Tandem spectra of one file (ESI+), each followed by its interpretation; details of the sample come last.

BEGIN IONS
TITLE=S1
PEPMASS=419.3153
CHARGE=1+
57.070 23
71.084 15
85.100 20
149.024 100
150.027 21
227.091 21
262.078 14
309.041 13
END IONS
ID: Best ion formula, uncertain: C26H43O4+. Likely class: Benzene and substituted derivatives. Retention 11.0 min.
Peaks:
- 149.024 C8H5O3+
- 57.070 C4H9+
Candidates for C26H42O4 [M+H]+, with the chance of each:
- Diisononyl phthalate, CC(C)CCCCCCOC(=O)c1ccccc1C(=O)OCCCCCCC(C)C: 0.30
- Octyl decyl phthalate, CCCCCCCCCCOC(=O)c1ccccc1C(=O)OCCCCCCCC: 0.04
- something else: 0.66

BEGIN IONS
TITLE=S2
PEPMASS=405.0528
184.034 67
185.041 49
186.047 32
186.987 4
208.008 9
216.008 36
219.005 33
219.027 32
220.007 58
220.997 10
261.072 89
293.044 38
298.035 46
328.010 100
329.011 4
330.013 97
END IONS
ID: Best ion formula, uncertain: C24H18ClS2+. A better scan would help confirm this. Retention 11.0 min.
Peaks:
- 293.044 C18H13S2+
- 261.072 C18H13S+
- 184.034 C12H8S+•

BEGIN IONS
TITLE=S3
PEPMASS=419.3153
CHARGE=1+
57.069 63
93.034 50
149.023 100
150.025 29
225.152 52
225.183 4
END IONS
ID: Ion C26H43O4+, likely [M+H]+ of C26H42O4; structure open. Likely class: Benzene and substituted derivatives. Retention 11.0 min.
Peaks:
- 149.023 C8H5O3+
- 93.034 C6H5O+
Candidates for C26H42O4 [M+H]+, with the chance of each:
- Diisononyl phthalate, CC(C)CCCCCCOC(=O)c1ccccc1C(=O)OCCCCCCC(C)C: 0.26
- Octyl decyl phthalate, CCCCCCCCCCOC(=O)c1ccccc1C(=O)OCCCCCCCC: 0.06
- CC(C)CCCCCCCCOC(=O)c1ccccc1C(=O)OCCCCC(C)C: 0.05
- Dinonyl phthalate, CCCCCCCCCOC(=O)c1ccccc1C(=O)OCCCCCCCCC: 0.05
- 2-(16-methylheptadecoxycarbonyl)benzoic acid, CC(C)CCCCCCCCCCCCCCCOC(=O)c1ccccc1C(=O)O: 0.04
- something else: 0.54

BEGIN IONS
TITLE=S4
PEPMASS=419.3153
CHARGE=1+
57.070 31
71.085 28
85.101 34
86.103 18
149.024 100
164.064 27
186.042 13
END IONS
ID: Tentative formulas, best first: C26H43O4+ (score 0.75, explains 65%). Assuming C26H43O4+: fragment formulas: 149.024 C8H5O3+, 85.101 C6H13+, 71.085 C5H11+, 57.070 C4H9+. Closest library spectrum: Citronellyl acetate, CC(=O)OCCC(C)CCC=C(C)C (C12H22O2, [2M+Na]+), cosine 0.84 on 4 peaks; too weak to name it. Retention 11.0 min.

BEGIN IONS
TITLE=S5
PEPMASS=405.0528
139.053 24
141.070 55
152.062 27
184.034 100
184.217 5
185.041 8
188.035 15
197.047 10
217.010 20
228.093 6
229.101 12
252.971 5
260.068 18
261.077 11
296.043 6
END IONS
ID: Ion C24H18ClS2+, likely [M]+ of C24H18ClS2; structure open. A better scan would help confirm this. Retention 11.0 min.
Peaks:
- 229.101 C18H13+
- 185.041 C12H9S+
- 184.034 C12H8S+•
- 152.062 C12H8+•
- 141.070 C11H9+
- 139.053 C11H7+

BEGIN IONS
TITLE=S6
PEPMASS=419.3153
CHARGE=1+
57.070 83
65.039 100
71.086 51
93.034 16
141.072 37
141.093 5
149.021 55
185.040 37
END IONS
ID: Ion C26H43O4+, likely [M+H]+ of C26H42O4; structure open. Likely class: Benzene and substituted derivatives. A better scan would help confirm this. Retention 10.9 min.
Peaks:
- 93.034 C6H5O+
- 71.086 C5H11+
- 65.039 C5H5+
- 57.070 C4H9+
Candidates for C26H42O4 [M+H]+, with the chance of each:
- Diisononyl phthalate, CC(C)CCCCCCOC(=O)c1ccccc1C(=O)OCCCCCCC(C)C: 0.30
- Bis(3,5,5-trimethylhexyl) phthalate, CC(CCOC(=O)c1ccccc1C(=O)OCCC(C)CC(C)(C)C)CC(C)(C)C: 0.06
- Octyl decyl phthalate, CCCCCCCCCCOC(=O)c1ccccc1C(=O)OCCCCCCCC: 0.05
- Dinonyl phthalate, CCCCCCCCCOC(=O)c1ccccc1C(=O)OCCCCCCCCC: 0.03
- CC(C)CCCCCCCOC(=O)c1ccccc1C(=O)OCCCCCC(C)C: 0.03
- something else: 0.53

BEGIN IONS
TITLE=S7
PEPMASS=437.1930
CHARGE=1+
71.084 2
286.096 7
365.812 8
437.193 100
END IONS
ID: Best ion formula, uncertain: C24H30NaO6+. A better scan would help confirm this. Retention 10.9 min.

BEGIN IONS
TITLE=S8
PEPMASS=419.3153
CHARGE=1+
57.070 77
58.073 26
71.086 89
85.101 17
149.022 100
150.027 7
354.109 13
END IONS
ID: Tentative formulas, best first: C26H43O4+ (score 0.86, explains 71%). If right, neutral C26H42O4, [M+H]+. Assuming C26H43O4+: assigned ions: 149.022 C8H5O3+, 85.101 C6H13+, 71.086 C5H11+, 57.070 C4H9+. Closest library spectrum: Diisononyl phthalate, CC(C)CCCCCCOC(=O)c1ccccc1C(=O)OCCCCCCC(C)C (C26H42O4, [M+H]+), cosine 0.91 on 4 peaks; too weak to name it. Retention 10.9 min.

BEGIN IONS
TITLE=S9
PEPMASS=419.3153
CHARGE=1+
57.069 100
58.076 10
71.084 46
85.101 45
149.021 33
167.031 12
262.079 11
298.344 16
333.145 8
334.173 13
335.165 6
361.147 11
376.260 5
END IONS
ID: Ion C26H43O4+, likely [M+H]+ of C26H42O4; structure open. Likely class: Benzene and substituted derivatives. A better scan would help confirm this. Retention 11.0 min.
Peaks:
- 85.101 C6H13+
- 57.069 C4H9+
Candidates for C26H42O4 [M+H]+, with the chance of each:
- Diisononyl phthalate, CC(C)CCCCCCOC(=O)c1ccccc1C(=O)OCCCCCCC(C)C: 0.22
- CC(C)CCCCCCCCOC(=O)c1ccccc1C(=O)OCCCCC(C)C: 0.08
- CC(C)CCCCCCCOC(=O)c1ccccc1C(=O)OCCCCCC(C)C: 0.06
- Bis(3,5,5-trimethylhexyl) phthalate, CC(CCOC(=O)c1ccccc1C(=O)OCCC(C)CC(C)(C)C)CC(C)(C)C: 0.04
- Octyl decyl phthalate, CCCCCCCCCCOC(=O)c1ccccc1C(=O)OCCCCCCCC: 0.03
- something else: 0.57

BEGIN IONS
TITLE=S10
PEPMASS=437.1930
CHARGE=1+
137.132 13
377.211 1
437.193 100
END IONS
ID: Best ion formula, uncertain: C24H30NaO6+. A better scan would help confirm this. Retention 10.9 min.
Peaks:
- 437.193 precursor
- 137.132 C10H17+

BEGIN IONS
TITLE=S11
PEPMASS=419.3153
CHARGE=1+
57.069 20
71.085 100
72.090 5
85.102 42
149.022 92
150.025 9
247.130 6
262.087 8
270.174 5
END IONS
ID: Tentative formulas, best first: C26H43O4+ (score 0.86, explains 71%). If right, neutral C26H42O4, [M+H]+. Assuming C26H43O4+: fragments: 149.022 C8H5O3+, 85.102 C6H13+, 71.085 C5H11+, 57.069 C4H9+. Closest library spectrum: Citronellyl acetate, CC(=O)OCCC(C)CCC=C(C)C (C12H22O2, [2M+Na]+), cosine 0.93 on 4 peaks; too weak to name it. Retention 10.9 min.

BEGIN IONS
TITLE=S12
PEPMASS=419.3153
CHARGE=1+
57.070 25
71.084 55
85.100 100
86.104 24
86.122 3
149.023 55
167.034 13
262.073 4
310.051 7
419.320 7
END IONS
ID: Low-mass fragments fit 85.100 C6H13+, 57.070 C4H9+. No formula scored well. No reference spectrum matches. Retention 11.0 min.

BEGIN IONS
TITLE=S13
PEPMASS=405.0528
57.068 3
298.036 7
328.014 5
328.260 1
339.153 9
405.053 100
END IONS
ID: Best ion formula, uncertain: C24H18ClS2+. A better scan would help confirm this. Retention 11.0 min.

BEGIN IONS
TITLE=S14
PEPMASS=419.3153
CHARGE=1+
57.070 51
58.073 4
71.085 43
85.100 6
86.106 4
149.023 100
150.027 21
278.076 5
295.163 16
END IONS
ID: Tentative formulas, best first: C26H43O4+ (score 0.65, explains 56%). If right, neutral C26H42O4, [M+H]+. Assuming C26H43O4+: fragment formulas: 149.023 C8H5O3+, 71.085 C5H11+, 57.070 C4H9+. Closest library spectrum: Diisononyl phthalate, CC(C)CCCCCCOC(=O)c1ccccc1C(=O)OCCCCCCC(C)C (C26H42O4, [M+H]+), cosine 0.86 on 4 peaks; too weak to name it. Retention 11.0 min.

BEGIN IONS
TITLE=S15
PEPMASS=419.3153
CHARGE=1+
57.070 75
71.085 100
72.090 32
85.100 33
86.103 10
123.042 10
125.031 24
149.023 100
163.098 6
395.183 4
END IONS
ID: Tentative formulas, best first: C26H43O4+ (score 0.55, explains 51%). If right, neutral C26H42O4, [M+H]+. Assuming C26H43O4+: assigned ions: 149.023 C8H5O3+, 71.085 C5H11+, 57.070 C4H9+. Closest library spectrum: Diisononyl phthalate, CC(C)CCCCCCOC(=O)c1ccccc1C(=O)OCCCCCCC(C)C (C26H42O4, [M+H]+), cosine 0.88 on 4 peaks; too weak to name it. Retention 10.9 min.

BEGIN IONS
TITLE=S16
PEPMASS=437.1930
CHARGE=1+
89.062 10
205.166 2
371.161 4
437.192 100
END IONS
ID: Best ion formula, uncertain: C24H30NaO6+. A better scan would help confirm this. Retention 11.0 min.

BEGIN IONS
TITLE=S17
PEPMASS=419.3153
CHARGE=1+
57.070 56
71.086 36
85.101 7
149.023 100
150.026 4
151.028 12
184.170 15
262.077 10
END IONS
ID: Low-mass fragments fit 85.101 C6H13+, 71.086 C5H11+, 57.070 C4H9+. No formula scored well. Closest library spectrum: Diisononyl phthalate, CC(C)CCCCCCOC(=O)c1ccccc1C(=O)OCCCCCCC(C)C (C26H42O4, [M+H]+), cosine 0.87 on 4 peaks; too weak to name it. Retention 11.0 min.

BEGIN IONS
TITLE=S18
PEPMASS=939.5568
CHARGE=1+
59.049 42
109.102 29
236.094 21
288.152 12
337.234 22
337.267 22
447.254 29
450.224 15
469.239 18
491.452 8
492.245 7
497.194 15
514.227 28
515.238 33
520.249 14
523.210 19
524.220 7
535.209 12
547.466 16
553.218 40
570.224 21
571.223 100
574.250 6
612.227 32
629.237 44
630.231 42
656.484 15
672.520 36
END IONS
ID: Low-mass fragments fit 109.102 C8H13+, 59.049 C3H7O+. No formula scored well. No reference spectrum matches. Retention 11.0 min.

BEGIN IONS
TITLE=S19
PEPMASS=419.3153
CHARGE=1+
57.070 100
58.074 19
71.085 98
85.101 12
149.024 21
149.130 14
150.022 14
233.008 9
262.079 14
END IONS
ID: Ion C26H43O4+, likely [M+H]+ of C26H42O4; structure open. Likely class: Benzene and substituted derivatives. A better scan would help confirm this. Retention 10.9 min.
Peaks:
- 85.101 C6H13+
- 71.085 C5H11+
- 57.070 C4H9+

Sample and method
Organism: Tunicata
Instrument: 6545 Q-TOF LC/MS
Preparation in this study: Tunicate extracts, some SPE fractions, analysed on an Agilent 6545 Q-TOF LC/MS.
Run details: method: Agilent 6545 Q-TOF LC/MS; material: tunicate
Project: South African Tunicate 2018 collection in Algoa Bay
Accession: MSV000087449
